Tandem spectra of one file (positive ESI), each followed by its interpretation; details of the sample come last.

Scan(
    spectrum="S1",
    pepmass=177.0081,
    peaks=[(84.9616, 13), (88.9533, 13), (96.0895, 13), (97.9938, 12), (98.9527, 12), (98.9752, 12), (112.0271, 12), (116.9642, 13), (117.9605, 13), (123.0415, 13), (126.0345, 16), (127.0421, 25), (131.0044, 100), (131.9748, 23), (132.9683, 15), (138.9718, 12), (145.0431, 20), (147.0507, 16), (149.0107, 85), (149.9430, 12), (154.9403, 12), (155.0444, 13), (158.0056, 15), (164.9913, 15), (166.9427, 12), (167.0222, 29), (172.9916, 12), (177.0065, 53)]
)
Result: Losses from the precursor: CH2O2 to 131.0044. Eluted at 4.9 min.

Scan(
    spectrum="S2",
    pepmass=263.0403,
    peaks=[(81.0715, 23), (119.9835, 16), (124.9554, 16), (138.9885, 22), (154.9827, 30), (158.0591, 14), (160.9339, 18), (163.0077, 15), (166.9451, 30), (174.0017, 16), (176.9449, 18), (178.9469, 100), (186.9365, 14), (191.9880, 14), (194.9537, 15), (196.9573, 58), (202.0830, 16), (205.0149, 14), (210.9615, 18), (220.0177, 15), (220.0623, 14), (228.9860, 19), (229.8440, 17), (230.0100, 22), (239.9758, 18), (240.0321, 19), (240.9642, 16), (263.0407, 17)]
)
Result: Likely inorganic or metal-containing ion. Confidence 0.65. Eluted at 4.8 min.

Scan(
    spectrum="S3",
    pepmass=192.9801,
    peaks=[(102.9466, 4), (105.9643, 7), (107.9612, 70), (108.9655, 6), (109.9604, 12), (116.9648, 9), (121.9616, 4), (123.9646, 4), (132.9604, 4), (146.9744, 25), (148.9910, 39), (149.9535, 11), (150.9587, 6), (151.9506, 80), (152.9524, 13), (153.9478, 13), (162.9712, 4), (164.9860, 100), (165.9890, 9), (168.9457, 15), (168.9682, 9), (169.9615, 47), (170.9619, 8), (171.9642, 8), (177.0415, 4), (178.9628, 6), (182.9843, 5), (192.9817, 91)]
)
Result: Likely inorganic or metal-containing ion. Confidence 0.80. Eluted at 4.8 min.

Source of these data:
Mass spectrometer: maXis 4G
Sample: run type: blank
Dataset: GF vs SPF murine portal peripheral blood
